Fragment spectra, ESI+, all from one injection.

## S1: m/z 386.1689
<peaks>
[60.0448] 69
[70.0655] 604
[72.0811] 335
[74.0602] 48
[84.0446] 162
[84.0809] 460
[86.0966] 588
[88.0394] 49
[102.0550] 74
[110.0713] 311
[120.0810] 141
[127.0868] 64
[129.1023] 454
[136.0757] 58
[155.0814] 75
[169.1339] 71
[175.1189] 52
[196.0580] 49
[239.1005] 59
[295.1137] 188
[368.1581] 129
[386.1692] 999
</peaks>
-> Ion formula probably C20H24N3O5+. Another ion of the same compound would help confirm this. (p = 0.67). tR 150 s.
Peak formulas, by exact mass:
60.0448 C2H6NO+
70.0655 C4H8N+
72.0811 C4H10N+
74.0602 C3H8NO+
84.0446 C4H6NO+
84.0809 C5H10N+
86.0966 C5H12N+
88.0394 C3H6NO2+
102.0550 C4H8NO2+
110.0713 C5H8N3+
120.0810 C8H10N+
127.0868 C6H11N2O+
129.1023 C6H13N2O+
136.0757 C8H10NO+
155.0814 C7H11N2O2+
169.1339 C9H17N2O+
386.1692 C20H24N3O5+ precursor

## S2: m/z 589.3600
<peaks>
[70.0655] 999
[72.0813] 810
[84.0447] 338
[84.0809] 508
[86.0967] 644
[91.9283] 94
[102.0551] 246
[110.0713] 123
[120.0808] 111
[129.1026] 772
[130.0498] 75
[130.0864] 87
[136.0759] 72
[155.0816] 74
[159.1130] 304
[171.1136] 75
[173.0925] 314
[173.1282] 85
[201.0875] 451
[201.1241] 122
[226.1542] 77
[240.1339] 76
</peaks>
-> Low-mass fragments fit 173.0925 C7H13N2O3+, 159.1130 C7H15N2O2+, 155.0816 C7H11N2O2+, 136.0759 C8H10NO+, 130.0864 C6H12NO2+, 130.0498 C5H8NO3+, 129.1026 C6H13N2O+, 120.0808 C8H10N+, 110.0713 C5H8N3+, 102.0551 C4H8NO2+, 86.0967 C5H12N+, 84.0809 C5H10N+, 84.0447 C4H6NO+, 72.0813 C4H10N+, 70.0655 C4H8N+. Commonly read as 86.0967 (leucine or isoleucine immonium), 84.0809 (lysine or pipecolate immonium), 84.0447 (glutamate or glutamine fragment), though other structures fit. Formula candidates: C31H49N4O7+ (94% of fragment height). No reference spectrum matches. tR 140 s.

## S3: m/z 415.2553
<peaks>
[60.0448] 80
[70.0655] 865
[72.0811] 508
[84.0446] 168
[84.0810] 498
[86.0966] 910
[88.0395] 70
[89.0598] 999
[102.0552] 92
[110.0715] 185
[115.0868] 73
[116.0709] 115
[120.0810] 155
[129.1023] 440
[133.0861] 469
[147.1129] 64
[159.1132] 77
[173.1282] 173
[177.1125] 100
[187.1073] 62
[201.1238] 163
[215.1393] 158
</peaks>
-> Low-mass fragments fit 159.1132 C7H15N2O2+, 147.1129 C6H15N2O2+, 133.0861 C6H13O3+, 129.1023 C6H13N2O+, 120.0810 C8H10N+, 116.0709 C5H10NO2+, 115.0868 C5H11N2O+, 110.0715 C5H8N3+, 102.0552 C4H8NO2+, 89.0598 C4H9O2+, 88.0395 C3H6NO2+, 86.0966 C5H12N+, 84.0810 C5H10N+, 84.0446 C4H6NO+, 72.0811 C4H10N+, 70.0655 C4H8N+, 60.0448 C2H6NO+. Commonly read as 133.0861 (polyethylene glycol unit), 120.0810 (phenylalanine immonium), 110.0715 (histidine immonium), though other structures fit. Formula candidates: C19H35N4O6+ (100% of fragment height). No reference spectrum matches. tR 156 s.

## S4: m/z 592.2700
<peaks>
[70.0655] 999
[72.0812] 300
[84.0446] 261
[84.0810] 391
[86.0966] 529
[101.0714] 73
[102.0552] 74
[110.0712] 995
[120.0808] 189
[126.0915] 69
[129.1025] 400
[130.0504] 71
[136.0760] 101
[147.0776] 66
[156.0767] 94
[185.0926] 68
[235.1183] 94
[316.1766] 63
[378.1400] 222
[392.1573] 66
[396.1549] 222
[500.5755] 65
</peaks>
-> Ion formula probably C24H39N7NaO9+. Another ion of the same compound would help confirm this. (p = 0.63). tR 142 s.
Peak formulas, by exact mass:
70.0655 C4H8N+
72.0812 C4H10N+
84.0446 C4H6NO+
84.0810 C5H10N+
86.0966 C5H12N+
101.0714 C4H9N2O+
102.0552 C4H8NO2+
110.0712 C5H8N3+
120.0808 C8H10N+
126.0915 C7H12NO+
129.1025 C6H13N2O+
130.0504 C5H8NO3+
136.0760 C8H10NO+
156.0767 C6H10N3O2+
185.0926 C8H13N2O3+
392.1573 C17H22N5O6+

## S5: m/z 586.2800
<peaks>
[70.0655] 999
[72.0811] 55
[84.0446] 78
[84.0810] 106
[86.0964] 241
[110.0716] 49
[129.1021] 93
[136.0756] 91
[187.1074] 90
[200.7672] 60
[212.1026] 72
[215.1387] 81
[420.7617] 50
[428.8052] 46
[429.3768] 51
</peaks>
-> Low-mass fragments fit 136.0756 C8H10NO+, 129.1021 C6H13N2O+, 86.0964 C5H12N+, 84.0810 C5H10N+, 84.0446 C4H6NO+, 72.0811 C4H10N+, 70.0655 C4H8N+. Commonly read as 86.0964 (leucine or isoleucine immonium), 70.0655 (proline immonium), though other structures fit. Formula: undetermined. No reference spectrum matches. tR 129 s.

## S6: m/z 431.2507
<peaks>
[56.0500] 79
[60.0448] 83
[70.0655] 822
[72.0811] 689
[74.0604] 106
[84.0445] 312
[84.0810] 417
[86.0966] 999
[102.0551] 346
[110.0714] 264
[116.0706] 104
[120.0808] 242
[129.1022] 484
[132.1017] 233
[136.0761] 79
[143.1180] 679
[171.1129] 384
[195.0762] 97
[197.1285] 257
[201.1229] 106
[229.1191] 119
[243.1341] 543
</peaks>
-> Tentatively CCC(C)C(N)C(=O)NC(C)C(=O)NC(C(=O)NC(CCC(=O)O)C(=O)O)C(C)C or a related isomer (C19H34N4O7, [M+H]+). (p = 0.51). tR 153 s.
Peak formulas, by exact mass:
56.0500 C3H6N+
60.0448 C2H6NO+
70.0655 C4H8N+
72.0811 C4H10N+
74.0604 C3H8NO+
84.0445 C4H6NO+
84.0810 C5H10N+
86.0966 C5H12N+
102.0551 C4H8NO2+
110.0714 C5H8N3+
116.0706 C5H10NO2+
120.0808 C8H10N+
129.1022 C6H13N2O+
132.1017 C6H14NO2+
136.0761 C8H10NO+
143.1180 C7H15N2O+
171.1129 C8H15N2O2+
195.0762 C9H11N2O3+
197.1285 C10H17N2O2+
201.1229 C9H17N2O3+
229.1191 C10H17N2O4+
243.1341 C11H19N2O4+

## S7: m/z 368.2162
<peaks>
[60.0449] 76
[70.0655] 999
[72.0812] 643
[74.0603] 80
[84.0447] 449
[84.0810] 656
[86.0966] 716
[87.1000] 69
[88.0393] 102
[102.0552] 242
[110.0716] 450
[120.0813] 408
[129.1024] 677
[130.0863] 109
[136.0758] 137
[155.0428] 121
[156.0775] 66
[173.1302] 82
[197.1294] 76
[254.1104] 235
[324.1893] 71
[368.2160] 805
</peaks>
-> Low-mass fragments fit 136.0758 C8H10NO+, 130.0863 C6H12NO2+, 129.1024 C6H13N2O+, 120.0813 C8H10N+, 110.0716 C5H8N3+, 102.0552 C4H8NO2+, 88.0393 C3H6NO2+, 86.0966 C5H12N+, 84.0810 C5H10N+, 84.0447 C4H6NO+, 74.0603 C3H8NO+, 72.0812 C4H10N+, 70.0655 C4H8N+, 60.0449 C2H6NO+. Commonly read as 120.0813 (phenylalanine immonium), 110.0716 (histidine immonium), 86.0966 (leucine or isoleucine immonium), though other structures fit. Formula: undetermined. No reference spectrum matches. tR 130 s.

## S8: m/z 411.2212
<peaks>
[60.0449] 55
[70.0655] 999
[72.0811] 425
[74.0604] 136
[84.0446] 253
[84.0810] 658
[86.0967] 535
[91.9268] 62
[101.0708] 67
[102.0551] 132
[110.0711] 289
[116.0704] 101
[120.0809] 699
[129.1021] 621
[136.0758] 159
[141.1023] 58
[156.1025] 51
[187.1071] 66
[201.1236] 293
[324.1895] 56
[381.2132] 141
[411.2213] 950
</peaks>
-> Low-mass fragments fit 156.1025 C8H14NO2+, 141.1023 C7H13N2O+, 136.0758 C8H10NO+, 129.1021 C6H13N2O+, 120.0809 C8H10N+, 116.0704 C5H10NO2+, 110.0711 C5H8N3+, 102.0551 C4H8NO2+, 101.0708 C4H9N2O+, 86.0967 C5H12N+, 84.0810 C5H10N+, 84.0446 C4H6NO+, 74.0604 C3H8NO+, 72.0811 C4H10N+, 70.0655 C4H8N+, 60.0449 C2H6NO+. Commonly read as 136.0758 (tyrosine immonium), 120.0809 (phenylalanine immonium), 110.0711 (histidine immonium), though other structures fit. Formula: undetermined. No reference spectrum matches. tR 136 s.

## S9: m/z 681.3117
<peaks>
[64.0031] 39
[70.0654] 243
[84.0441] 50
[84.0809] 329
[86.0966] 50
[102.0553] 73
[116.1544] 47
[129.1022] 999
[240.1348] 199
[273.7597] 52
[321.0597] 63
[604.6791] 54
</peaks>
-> Ion formula probably C30H45N6O12+. A better scan would help confirm this. (p = 0.64). tR 128 s.
Peak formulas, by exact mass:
70.0654 C4H8N+
84.0441 C4H6NO+
84.0809 C5H10N+
86.0966 C5H12N+
102.0553 C4H8NO2+
129.1022 C6H13N2O+
240.1348 C11H18N3O3+

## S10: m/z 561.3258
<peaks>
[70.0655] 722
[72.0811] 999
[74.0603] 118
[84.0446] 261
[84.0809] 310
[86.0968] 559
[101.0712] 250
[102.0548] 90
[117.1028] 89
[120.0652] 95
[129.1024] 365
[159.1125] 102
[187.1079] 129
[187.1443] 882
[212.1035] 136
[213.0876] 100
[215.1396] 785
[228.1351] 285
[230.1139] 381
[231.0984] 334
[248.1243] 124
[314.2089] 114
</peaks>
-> Likely formula C24H44N6O9 ([M+H]+, ion C24H45N6O9+). (p = 0.71). tR 131 s.
Peak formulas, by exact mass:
70.0655 C4H8N+
72.0811 C4H10N+
74.0603 C3H8NO+
84.0446 C4H6NO+
84.0809 C5H10N+
86.0968 C5H12N+
101.0712 C4H9N2O+
102.0548 C4H8NO2+
117.1028 C5H13N2O+
120.0652 C4H10NO3+
129.1024 C6H13N2O+
159.1125 C7H15N2O2+
187.1079 C8H15N2O3+
187.1443 C9H19N2O2+
212.1035 C9H14N3O3+
215.1396 C10H19N2O3+
228.1351 C10H18N3O3+
230.1139 C9H16N3O4+
248.1243 C9H18N3O5+

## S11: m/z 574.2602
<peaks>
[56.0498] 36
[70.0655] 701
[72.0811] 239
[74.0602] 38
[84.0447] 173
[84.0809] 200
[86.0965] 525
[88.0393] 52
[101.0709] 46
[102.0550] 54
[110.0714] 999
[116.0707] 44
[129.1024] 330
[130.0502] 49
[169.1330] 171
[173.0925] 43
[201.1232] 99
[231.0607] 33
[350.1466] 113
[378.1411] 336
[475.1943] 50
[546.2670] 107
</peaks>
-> Mass differences fit CO to 546.2670. Low-mass fragments fit 129.1024 C6H13N2O+, 110.0714 C5H8N3+, 102.0550 C4H8NO2+, 88.0393 C3H6NO2+, 86.0965 C5H12N+, 84.0809 C5H10N+, 84.0447 C4H6NO+, 72.0811 C4H10N+, 70.0655 C4H8N+. Commonly read as 110.0714 (histidine immonium), 86.0965 (leucine or isoleucine immonium), 84.0809 (lysine or pipecolate immonium), though other structures fit. Formula candidates: C25H40N3O12+ (95% of fragment height). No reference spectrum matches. tR 144 s.

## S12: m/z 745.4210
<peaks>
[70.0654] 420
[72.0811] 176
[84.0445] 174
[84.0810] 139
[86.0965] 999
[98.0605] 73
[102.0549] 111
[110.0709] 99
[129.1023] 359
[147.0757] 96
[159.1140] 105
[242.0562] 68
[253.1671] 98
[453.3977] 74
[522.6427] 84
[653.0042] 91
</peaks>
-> Low-mass fragments fit 129.1023 C6H13N2O+, 110.0709 C5H8N3+, 102.0549 C4H8NO2+, 98.0605 C5H8NO+, 86.0965 C5H12N+, 84.0810 C5H10N+, 84.0445 C4H6NO+, 72.0811 C4H10N+, 70.0654 C4H8N+. Commonly read as 86.0965 (leucine or isoleucine immonium), 84.0445 (glutamate or glutamine fragment), 70.0654 (proline immonium), though other structures fit. Formula: undetermined. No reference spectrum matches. tR 147 s.

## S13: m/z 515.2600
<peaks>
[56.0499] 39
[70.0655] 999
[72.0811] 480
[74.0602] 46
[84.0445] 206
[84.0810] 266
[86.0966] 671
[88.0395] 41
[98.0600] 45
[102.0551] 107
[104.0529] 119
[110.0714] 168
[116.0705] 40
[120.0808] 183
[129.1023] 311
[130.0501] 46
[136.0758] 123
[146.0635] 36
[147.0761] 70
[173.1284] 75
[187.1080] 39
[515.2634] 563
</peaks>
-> Low-mass fragments fit 173.1284 C8H17N2O2+, 147.0761 C5H11N2O3+, 136.0758 C8H10NO+, 129.1023 C6H13N2O+, 120.0808 C8H10N+, 110.0714 C5H8N3+, 102.0551 C4H8NO2+, 86.0966 C5H12N+, 84.0810 C5H10N+, 84.0445 C4H6NO+, 72.0811 C4H10N+, 70.0655 C4H8N+. Commonly read as 120.0808 (phenylalanine immonium), 110.0714 (histidine immonium), 86.0966 (leucine or isoleucine immonium), though other structures fit. Formula candidates: C24H39N2O10+ (90% of fragment height). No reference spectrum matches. tR 158 s.

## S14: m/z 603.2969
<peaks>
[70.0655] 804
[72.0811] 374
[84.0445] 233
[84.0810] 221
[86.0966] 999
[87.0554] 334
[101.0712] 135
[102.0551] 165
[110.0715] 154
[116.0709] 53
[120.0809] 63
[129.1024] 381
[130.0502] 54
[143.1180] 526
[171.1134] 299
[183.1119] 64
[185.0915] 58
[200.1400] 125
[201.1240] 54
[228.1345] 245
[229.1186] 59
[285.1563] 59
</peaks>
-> Ion formula probably C25H43N6O11+. (p = 0.71). tR 157 s.
Peak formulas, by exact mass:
70.0655 C4H8N+
72.0811 C4H10N+
84.0445 C4H6NO+
84.0810 C5H10N+
86.0966 C5H12N+
87.0554 C3H7N2O+
101.0712 C4H9N2O+
102.0551 C4H8NO2+
110.0715 C5H8N3+
116.0709 C5H10NO2+
120.0809 C8H10N+
129.1024 C6H13N2O+
130.0502 C5H8NO3+
143.1180 C7H15N2O+
171.1134 C8H15N2O2+
185.0915 C8H13N2O3+
200.1400 C9H18N3O2+
201.1240 C9H17N2O3+
228.1345 C10H18N3O3+
229.1186 C10H17N2O4+
285.1563 C12H21N4O4+

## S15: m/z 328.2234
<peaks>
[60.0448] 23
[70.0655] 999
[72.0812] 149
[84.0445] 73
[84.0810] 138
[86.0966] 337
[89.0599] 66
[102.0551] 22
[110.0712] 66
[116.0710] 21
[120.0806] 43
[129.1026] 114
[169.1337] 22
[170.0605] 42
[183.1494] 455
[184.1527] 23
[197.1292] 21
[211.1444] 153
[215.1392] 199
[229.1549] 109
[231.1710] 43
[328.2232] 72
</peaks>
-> Tentatively CCC(C)C(NC(=O)C1CCCN1C(=O)C(N)C(C)C)C(=O)O or a related isomer (C16H29N3O4, [M+H]+). (p = 0.52). tR 132 s.
Peak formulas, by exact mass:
70.0655 C4H8N+
72.0812 C4H10N+
84.0445 C4H6NO+
84.0810 C5H10N+
86.0966 C5H12N+
110.0712 C5H8N3+
120.0806 C8H10N+
129.1026 C6H13N2O+
170.0605 C11H8NO+
183.1494 C10H19N2O+
211.1444 C11H19N2O2+
215.1392 C10H19N2O3+
229.1549 C11H21N2O3+ (loss of C5H9NO)
231.1710 C11H23N2O3+ (loss of C5H7NO)
328.2232 C16H30N3O4+ precursor
Ranked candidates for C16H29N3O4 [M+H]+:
Ile-Pro-Val, CCC(C)C(N)C(=O)N1CCCC1C(=O)NC(C(=O)O)C(C)C 0.28
Leu-Pro-Val, CC(C)CC(N)C(=O)N1CCCC1C(=O)NC(C(=O)O)C(C)C 0.10
CCC(C)C(NC(=O)C1CCCN1C(=O)C(N)C(C)C)C(=O)O 0.03
something else 0.59

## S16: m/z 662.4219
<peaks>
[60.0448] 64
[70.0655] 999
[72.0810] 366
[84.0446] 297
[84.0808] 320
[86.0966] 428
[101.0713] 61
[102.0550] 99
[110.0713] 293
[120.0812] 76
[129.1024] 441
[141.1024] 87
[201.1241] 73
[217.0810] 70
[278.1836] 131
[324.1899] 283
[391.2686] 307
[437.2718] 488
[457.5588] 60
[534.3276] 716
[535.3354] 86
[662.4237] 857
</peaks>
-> Ion formula probably C31H57N7NaO7+. (p = 0.68). tR 155 s.
Peak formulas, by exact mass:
60.0448 C2H6NO+
70.0655 C4H8N+
72.0810 C4H10N+
84.0446 C4H6NO+
84.0808 C5H10N+
86.0966 C5H12N+
101.0713 C4H9N2O+
102.0550 C4H8NO2+
110.0713 C5H8N3+
120.0812 C8H10N+
129.1024 C6H13N2O+
141.1024 C7H13N2O+
201.1241 C9H17N2O3+
217.0810 C7H10N6NaO+
437.2718 C17H37N6O7+
662.4237 C31H57N7NaO7+ precursor

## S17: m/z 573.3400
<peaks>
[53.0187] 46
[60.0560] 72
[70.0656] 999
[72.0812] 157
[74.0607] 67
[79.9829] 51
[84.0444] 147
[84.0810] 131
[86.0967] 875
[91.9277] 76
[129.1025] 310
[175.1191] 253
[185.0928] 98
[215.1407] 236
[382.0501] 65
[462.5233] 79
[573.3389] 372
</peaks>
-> Low-mass fragments fit 129.1025 C6H13N2O+, 86.0967 C5H12N+, 84.0810 C5H10N+, 84.0444 C4H6NO+, 74.0607 C3H8NO+, 72.0812 C4H10N+, 70.0656 C4H8N+. Commonly read as 86.0967 (leucine or isoleucine immonium), 70.0656 (proline immonium), though other structures fit. Formula: undetermined. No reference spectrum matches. tR 130 s.

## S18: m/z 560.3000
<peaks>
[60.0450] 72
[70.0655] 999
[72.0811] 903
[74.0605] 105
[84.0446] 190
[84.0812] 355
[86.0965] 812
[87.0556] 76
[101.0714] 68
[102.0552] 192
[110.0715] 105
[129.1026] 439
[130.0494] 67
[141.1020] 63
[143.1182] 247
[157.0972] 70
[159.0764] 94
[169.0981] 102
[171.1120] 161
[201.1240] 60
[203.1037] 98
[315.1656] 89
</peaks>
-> Low-mass fragments fit 159.0764 C6H11N2O3+, 157.0972 C7H13N2O2+, 143.1182 C7H15N2O+, 130.0494 C5H8NO3+, 129.1026 C6H13N2O+, 110.0715 C5H8N3+, 102.0552 C4H8NO2+, 101.0714 C4H9N2O+, 87.0556 C3H7N2O+, 86.0965 C5H12N+, 84.0812 C5H10N+, 84.0446 C4H6NO+, 74.0605 C3H8NO+, 72.0811 C4H10N+, 70.0655 C4H8N+, 60.0450 C2H6NO+. Commonly read as 86.0965 (leucine or isoleucine immonium), 84.0812 (lysine or pipecolate immonium), 84.0446 (glutamate or glutamine fragment), though other structures fit. Formula: undetermined. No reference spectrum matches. tR 134 s.

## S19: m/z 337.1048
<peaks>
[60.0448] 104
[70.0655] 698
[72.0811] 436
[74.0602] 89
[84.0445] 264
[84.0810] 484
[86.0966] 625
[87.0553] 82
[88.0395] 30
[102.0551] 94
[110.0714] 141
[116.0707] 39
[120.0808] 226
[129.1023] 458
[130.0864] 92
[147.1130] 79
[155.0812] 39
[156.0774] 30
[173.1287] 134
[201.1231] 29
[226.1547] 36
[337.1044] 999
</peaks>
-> Low-mass fragments fit 173.1287 C8H17N2O2+, 147.1130 C6H15N2O2+, 130.0864 C6H12NO2+, 129.1023 C6H13N2O+, 120.0808 C8H10N+, 116.0707 C5H10NO2+, 110.0714 C5H8N3+, 102.0551 C4H8NO2+, 87.0553 C3H7N2O+, 86.0966 C5H12N+, 84.0810 C5H10N+, 84.0445 C4H6NO+, 74.0602 C3H8NO+, 72.0811 C4H10N+, 70.0655 C4H8N+, 60.0448 C2H6NO+. Commonly read as 120.0808 (phenylalanine immonium), 110.0714 (histidine immonium), 86.0966 (leucine or isoleucine immonium), though other structures fit. Formula: undetermined. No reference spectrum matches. tR 138 s.

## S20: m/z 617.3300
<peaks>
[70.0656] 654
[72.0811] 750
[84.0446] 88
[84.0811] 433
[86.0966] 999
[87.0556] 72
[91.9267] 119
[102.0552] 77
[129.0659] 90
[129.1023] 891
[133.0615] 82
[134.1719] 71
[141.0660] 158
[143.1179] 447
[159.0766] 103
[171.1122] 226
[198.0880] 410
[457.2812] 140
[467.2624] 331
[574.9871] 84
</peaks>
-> Low-mass fragments fit 159.0766 C6H11N2O3+, 143.1179 C7H15N2O+, 141.0660 C6H9N2O2+, 129.1023 C6H13N2O+, 129.0659 C5H9N2O2+, 102.0552 C4H8NO2+, 87.0556 C3H7N2O+, 86.0966 C5H12N+, 84.0811 C5H10N+, 84.0446 C4H6NO+, 72.0811 C4H10N+, 70.0656 C4H8N+. Commonly read as 86.0966 (leucine or isoleucine immonium), 84.0811 (lysine or pipecolate immonium), 70.0656 (proline immonium), though other structures fit. Formula: undetermined. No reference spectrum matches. tR 133 s.

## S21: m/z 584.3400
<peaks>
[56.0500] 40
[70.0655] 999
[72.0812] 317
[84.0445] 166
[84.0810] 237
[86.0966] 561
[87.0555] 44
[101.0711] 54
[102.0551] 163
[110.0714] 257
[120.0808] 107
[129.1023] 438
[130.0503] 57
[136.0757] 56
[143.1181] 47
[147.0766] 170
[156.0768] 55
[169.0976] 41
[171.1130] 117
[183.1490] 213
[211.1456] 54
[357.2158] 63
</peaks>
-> Ion formula probably C26H46N7O8+. (p = 0.55). tR 159 s.
Peak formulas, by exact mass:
56.0500 C3H6N+
70.0655 C4H8N+
72.0812 C4H10N+
84.0445 C4H6NO+
84.0810 C5H10N+
86.0966 C5H12N+
87.0555 C3H7N2O+
101.0711 C4H9N2O+
102.0551 C4H8NO2+
110.0714 C5H8N3+
120.0808 C8H10N+
129.1023 C6H13N2O+
130.0503 C5H8NO3+
136.0757 C8H10NO+
143.1181 C7H15N2O+
147.0766 C5H11N2O3+
156.0768 C6H10N3O2+
169.0976 C8H13N2O2+
171.1130 C8H15N2O2+
183.1490 C10H19N2O+

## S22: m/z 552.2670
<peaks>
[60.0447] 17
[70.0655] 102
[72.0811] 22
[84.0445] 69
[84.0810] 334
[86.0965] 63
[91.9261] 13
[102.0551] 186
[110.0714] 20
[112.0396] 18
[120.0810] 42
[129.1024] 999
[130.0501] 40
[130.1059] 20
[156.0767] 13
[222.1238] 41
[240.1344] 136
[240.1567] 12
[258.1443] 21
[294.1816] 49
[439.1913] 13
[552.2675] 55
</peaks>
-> Ion formula probably C25H38N5O9+. A better scan would help confirm this. (p = 0.88). tR 131 s.
Peak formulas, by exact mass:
70.0655 C4H8N+
84.0445 C4H6NO+
84.0810 C5H10N+
86.0965 C5H12N+
102.0551 C4H8NO2+
120.0810 C8H10N+
129.1024 C6H13N2O+
130.0501 C5H8NO3+
222.1238 C11H16N3O2+
240.1344 C11H18N3O3+
294.1816 C15H24N3O3+
552.2675 C25H38N5O9+ precursor

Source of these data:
Sample origin: Mus musculus
MS platform: Q Exactive
Study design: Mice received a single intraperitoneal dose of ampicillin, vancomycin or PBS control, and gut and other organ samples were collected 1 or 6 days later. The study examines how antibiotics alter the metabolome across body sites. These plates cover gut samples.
This injection: material: duodenum; extract: methanol-water (1:1); method: reverse phase C18, positive ESI, Q Exactive
Study: ABX 3D Mouse Plates 1-16
